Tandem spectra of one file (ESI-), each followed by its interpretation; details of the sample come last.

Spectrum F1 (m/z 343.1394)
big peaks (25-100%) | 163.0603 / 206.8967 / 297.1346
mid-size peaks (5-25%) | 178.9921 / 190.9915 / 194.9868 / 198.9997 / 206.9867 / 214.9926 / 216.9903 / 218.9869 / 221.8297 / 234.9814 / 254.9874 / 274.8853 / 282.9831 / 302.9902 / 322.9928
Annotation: Composition C16H23O8-; not identified further. Some main peaks are unassigned, so the spectrum may be mixed. The spectrum may be mixed. Retention time: 351 s. Collision energy 40.

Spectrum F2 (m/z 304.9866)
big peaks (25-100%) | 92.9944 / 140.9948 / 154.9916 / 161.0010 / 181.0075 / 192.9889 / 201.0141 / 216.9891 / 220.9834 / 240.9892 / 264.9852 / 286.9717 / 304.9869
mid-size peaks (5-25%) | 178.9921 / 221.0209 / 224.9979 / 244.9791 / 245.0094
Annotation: Ranked ion formulas (unconfirmed): C10H4F3N2O4S- (score 0.28, explains 88%). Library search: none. The spectrum may be mixed. Retention time: 350 s. Collision energy 40.

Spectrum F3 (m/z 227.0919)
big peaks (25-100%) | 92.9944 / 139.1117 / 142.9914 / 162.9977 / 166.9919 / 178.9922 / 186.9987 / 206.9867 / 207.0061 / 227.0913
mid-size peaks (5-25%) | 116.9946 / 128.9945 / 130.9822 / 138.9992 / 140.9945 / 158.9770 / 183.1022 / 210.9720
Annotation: Tentative composition C11H15O5-. Some main peaks are unassigned, so the spectrum may be mixed. The spectrum may be mixed. Retention time: 349 s. Collision energy 40.

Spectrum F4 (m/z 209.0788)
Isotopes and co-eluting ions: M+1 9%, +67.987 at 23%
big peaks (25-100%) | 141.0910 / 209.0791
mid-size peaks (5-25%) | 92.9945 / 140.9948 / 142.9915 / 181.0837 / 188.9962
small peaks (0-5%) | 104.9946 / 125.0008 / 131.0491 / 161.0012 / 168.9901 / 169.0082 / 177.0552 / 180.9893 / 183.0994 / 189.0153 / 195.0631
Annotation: C9H14NaO4-; most likely C9H16O4 as [M+Na-2H]-. No structure assigned. Another ion of the same compound would help confirm this. Retention time: 352 s. Collision energy 40.
Peak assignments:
  92.9945 C3H2NaO2- (loss of C6H12O2)
  104.9946 C4H2NaO2- (loss of C5H12O2)
  131.0491 C9H7O- (loss of H7NaO3)
  141.0910 C8H13O2- (loss of CHNaO2)
  181.0837 C8H14NaO3- (loss of CO)
  195.0631 C8H12NaO4- (loss of CH2)
  209.0791 precursor

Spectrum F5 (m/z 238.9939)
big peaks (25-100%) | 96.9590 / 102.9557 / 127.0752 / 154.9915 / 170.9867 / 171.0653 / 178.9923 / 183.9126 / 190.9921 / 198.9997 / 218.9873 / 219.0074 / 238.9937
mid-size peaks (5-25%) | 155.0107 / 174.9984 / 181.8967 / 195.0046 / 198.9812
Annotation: Tentative composition C6H2F7O2-. Another ion of the same compound would help confirm this. The spectrum may be mixed. Retention time: 348 s. Collision energy 40.
Peak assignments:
  174.9984 C5HF6- (loss of CHFO2)
  178.9923 C4HF6O- (loss of C2HFO)
  190.9921 C5HF6O- (loss of CHFO)
  195.0046 C5H2F7- (loss of CO2)
  218.9873 C6HF6O2- (loss of HF)
  238.9937 precursor

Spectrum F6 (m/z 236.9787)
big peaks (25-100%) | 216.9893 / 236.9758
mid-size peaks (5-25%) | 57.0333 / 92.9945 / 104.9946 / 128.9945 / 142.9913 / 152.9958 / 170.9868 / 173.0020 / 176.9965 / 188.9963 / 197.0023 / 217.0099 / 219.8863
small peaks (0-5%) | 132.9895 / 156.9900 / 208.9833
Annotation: Tentative composition C6F7O2-. Another ion of the same compound would help confirm this. The spectrum may be mixed. Retention time: 350 s. Collision energy 40.

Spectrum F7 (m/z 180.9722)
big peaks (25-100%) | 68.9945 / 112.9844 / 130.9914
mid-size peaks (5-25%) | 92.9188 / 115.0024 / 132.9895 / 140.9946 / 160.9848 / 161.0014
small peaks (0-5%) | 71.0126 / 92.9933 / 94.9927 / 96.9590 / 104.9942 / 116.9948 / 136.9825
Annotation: Ranked ion formulas (unconfirmed): C4H6O4PS- (score 0.28, explains 63%). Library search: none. The spectrum may be mixed. Retention time: 350 s. Collision energy 40.

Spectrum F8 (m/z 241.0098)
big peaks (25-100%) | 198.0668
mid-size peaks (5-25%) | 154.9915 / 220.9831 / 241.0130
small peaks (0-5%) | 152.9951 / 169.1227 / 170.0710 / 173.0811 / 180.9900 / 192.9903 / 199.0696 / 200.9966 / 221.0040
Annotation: Composition C6H4F7O2-; not identified further. This scan alone may not settle the call. The spectrum may be mixed. Retention time: 353 s. Collision energy 40.

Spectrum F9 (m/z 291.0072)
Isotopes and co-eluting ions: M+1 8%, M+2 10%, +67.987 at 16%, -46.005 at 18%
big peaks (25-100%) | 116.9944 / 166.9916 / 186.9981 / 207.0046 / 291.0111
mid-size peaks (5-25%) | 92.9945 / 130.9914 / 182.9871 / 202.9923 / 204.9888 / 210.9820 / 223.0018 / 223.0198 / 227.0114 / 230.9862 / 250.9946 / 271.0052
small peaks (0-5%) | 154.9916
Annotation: Tentative composition C7H6F6NaO4-. Another ion of the same compound would help confirm this. Retention time: 351 s. Collision energy 40.
Peak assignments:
  207.0046 C6H4F4NaO2- (loss of CH2F2O2)
  223.0018 C5H4F5O4- (loss of C2H2FNa)
  223.0198 C6H5F6O2- (loss of CHNaO2)
  227.0114 C6H5F5NaO2- (loss of CHFO2)
  230.9862 C5H2F6NaO2- (loss of C2H4O2)

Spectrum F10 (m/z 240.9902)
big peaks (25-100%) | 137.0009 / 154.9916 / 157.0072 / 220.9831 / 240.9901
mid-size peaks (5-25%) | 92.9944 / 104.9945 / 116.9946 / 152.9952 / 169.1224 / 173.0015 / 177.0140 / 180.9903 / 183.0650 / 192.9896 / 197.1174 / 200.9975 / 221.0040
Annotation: Tentative composition C8H2F5O3-. The spectrum may be mixed. Retention time: 349 s. Collision energy 40.
Peak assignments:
  92.9944 C3F3- (loss of C5H2F2O3)
  104.9945 C4F3- (loss of C4H2F2O3)
  116.9946 C5F3- (loss of C3H2F2O3)
  137.0009 C5HF4- (loss of C3HFO3)
  154.9916 C5F5- (loss of C3H2O3)
  157.0072 C5H2F5- (loss of C3O3)
  180.9903 C6HF4O2- (loss of C2HFO)
  192.9896 C7HF4O2- (loss of CHFO)
  240.9901 precursor

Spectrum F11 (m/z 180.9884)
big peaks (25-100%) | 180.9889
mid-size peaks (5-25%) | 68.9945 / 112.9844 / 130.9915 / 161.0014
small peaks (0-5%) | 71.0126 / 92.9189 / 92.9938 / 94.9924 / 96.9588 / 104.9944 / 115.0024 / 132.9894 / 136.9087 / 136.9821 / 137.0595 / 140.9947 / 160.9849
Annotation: Tentative composition C4H6O6P-. The call may need more than this one scan. The spectrum may be mixed. Retention time: 347 s. Collision energy 40.

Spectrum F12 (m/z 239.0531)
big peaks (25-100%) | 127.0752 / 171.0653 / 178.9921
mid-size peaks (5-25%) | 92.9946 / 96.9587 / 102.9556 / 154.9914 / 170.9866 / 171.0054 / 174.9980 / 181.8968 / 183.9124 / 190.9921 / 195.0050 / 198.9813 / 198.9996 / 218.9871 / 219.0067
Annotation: Composition C9H12NaO6-; not identified further. Another ion of the same compound would help confirm this. The spectrum may be mixed. Retention time: 349 s. Collision energy 40.

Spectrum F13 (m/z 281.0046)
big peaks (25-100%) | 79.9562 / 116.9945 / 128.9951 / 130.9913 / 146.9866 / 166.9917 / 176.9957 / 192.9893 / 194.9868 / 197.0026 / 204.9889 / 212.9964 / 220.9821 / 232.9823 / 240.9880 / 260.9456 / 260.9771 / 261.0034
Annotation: Tentative composition C8H4F7O3-. Another ion of the same compound would help confirm this. The spectrum may be mixed. Retention time: 353 s. Collision energy 40.
Peak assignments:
  116.9945 C5F3- (loss of C3H4F4O3)
  204.9889 C6F7- (loss of C2H4O3)
  220.9821 C6F7O- (loss of C2H4O2)
  232.9823 C7F7O- (loss of CH4O2)

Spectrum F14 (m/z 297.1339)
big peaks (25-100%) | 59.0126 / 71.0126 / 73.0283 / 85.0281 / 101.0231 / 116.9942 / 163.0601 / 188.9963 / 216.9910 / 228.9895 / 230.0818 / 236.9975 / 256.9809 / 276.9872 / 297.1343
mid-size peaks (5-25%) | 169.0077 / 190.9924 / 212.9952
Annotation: C15H21O6-; most likely C15H22O6 as [M-H]-. No structure assigned. The spectrum may be mixed. Retention time: 351 s. Collision energy 40.

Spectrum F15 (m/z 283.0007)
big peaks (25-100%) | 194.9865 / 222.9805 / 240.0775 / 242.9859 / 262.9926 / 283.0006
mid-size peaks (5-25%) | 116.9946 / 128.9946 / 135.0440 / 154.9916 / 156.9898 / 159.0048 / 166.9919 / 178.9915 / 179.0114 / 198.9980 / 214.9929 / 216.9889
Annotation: Mass differences fit HF to 262.9926, C2H4O2 to 222.9805. No formula scored well. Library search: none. The spectrum may be mixed. Retention time: 349 s. Collision energy 40.

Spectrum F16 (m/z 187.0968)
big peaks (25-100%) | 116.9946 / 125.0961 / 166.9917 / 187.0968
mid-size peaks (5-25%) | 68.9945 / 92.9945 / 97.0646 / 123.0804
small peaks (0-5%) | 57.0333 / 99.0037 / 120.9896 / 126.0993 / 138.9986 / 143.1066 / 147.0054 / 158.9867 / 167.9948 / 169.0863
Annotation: C9H15O4-; most likely C9H16O4 as [M-H]-. No structure assigned. The spectrum may be mixed. Retention time: 352 s. Collision energy 40.

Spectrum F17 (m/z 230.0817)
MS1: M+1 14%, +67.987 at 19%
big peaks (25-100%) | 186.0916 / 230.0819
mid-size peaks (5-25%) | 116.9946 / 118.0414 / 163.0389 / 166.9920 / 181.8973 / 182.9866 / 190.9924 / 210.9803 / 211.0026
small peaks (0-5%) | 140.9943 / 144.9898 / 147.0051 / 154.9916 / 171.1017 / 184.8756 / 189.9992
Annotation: C13H12NO3-; most likely C13H13NO3 as [M-H]-. No structure assigned. Retention time: 349 s. Collision energy 40.
Peak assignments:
  163.0389 C9H7O3- (loss of C4H5N)
  186.0916 C12H12NO- (loss of CO2)
  230.0819 precursor

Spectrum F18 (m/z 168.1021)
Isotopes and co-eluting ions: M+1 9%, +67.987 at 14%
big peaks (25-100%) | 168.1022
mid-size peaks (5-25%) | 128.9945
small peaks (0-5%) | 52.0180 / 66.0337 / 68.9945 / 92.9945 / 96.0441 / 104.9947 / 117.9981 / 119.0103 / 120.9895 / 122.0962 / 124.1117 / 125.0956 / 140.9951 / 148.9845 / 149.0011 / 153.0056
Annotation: Tentative composition C9H14NO2-. Retention time: 351 s. Collision energy 40.

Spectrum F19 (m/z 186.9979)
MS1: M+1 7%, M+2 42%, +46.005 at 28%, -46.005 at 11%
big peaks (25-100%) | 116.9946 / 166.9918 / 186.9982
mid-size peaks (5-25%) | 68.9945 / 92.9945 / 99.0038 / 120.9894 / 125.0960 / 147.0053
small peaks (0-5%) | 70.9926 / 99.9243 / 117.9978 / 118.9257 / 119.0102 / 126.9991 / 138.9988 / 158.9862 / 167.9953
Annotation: Tentative composition C6HF6-. Retention time: 350 s. Collision energy 40.
Peak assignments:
  68.9945 CF3- (loss of C5HF3)
  92.9945 C3F3- (loss of C3HF3)
  99.0038 C5HF2- (loss of CF4)
  116.9946 C5F3- (loss of CHF3)
  166.9918 C6F5- (loss of HF)
  186.9982 precursor

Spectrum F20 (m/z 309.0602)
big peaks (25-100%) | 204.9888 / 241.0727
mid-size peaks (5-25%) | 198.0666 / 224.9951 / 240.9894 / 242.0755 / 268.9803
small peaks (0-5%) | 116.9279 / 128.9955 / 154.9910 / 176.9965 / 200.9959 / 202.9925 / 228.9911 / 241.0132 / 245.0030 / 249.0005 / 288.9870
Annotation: [M-H+HCOONa]- of C12H10N4O2; a weak lead is lumichrome, Cc1cc2nc3[nH]c(=O)[nH]c(=O)c3nc2cc1C or something close to it. Another ion of the same compound would help confirm this. The spectrum may be mixed. Retention time: 352 s. Collision energy 40.
Peak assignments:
  198.0666 C11H8N3O- (loss of C2H2NNaO3)
  241.0727 C12H9N4O2- (loss of CHNaO2)

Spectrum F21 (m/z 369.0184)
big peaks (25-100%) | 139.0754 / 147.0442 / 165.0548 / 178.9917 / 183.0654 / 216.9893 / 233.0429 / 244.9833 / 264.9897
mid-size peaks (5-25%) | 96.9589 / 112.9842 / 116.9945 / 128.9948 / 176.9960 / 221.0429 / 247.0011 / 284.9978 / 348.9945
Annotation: Ranked ion formulas (unconfirmed): C16H14ClO6S- (score 0.19, explains 97%). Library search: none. The spectrum may be mixed. Retention time: 346 s. Collision energy 40.

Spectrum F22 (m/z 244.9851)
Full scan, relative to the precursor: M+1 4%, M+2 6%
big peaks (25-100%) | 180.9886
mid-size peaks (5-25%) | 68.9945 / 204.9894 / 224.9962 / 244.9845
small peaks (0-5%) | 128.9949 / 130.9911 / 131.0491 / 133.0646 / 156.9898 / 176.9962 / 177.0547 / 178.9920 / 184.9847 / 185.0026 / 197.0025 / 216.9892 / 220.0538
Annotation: Tentative composition C8F7O-. Another ion of the same compound would help confirm this. Retention time: 350 s. Collision energy 40.

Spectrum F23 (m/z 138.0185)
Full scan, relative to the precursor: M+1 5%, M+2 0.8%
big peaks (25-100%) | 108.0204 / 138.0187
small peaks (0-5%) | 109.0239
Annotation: C6H4NO3-; most likely C6H5NO3 as [M-H]-. No structure assigned. Retention time: 351 s. Collision energy 40.

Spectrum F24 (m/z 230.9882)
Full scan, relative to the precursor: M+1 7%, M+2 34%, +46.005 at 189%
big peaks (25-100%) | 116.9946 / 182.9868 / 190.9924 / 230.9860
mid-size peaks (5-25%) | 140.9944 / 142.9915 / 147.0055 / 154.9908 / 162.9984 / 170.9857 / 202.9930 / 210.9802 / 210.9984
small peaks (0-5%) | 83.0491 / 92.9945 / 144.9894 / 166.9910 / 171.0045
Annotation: C7HF6O2-; most likely C7H2F6O2 as [M-H]-. No structure assigned. This scan alone may not settle the call. Retention time: 352 s. Collision energy 40.
Peak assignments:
  92.9945 C3F3- (loss of C4HF3O2)
  116.9946 C5F3- (loss of C2HF3O2)
  142.9915 C4F5- (loss of C3HFO2)
  154.9908 C5F5- (loss of C2HFO2)
  166.9910 C6F5- (loss of CHFO2)
  170.9857 C5F5O- (loss of C2HFO)
  202.9930 C6HF6O- (loss of CO)
  210.9802 C7F5O2- (loss of HF)
  230.9860 precursor

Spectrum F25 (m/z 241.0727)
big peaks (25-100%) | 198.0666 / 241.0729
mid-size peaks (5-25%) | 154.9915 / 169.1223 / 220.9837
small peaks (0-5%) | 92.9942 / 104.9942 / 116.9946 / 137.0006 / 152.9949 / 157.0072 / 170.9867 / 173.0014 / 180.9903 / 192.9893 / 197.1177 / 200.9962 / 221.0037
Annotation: [M-H]- of C12H10N4O2; a weak lead is lumichrome, Cc1cc2nc3[nH]c(=O)[nH]c(=O)c3nc2cc1C or something close to it. The spectrum may be mixed. Retention time: 352 s. Collision energy 40.

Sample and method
Source: Edwardsiella tarda
Mass spectrometer: Agilent 6470A
Sample: material: Bacterial cells; strain: ATCC 15947; treatment: exogenous L-arginine; time: 5 h; medium: M9 minimal medium; sample source: Wild-type
Project: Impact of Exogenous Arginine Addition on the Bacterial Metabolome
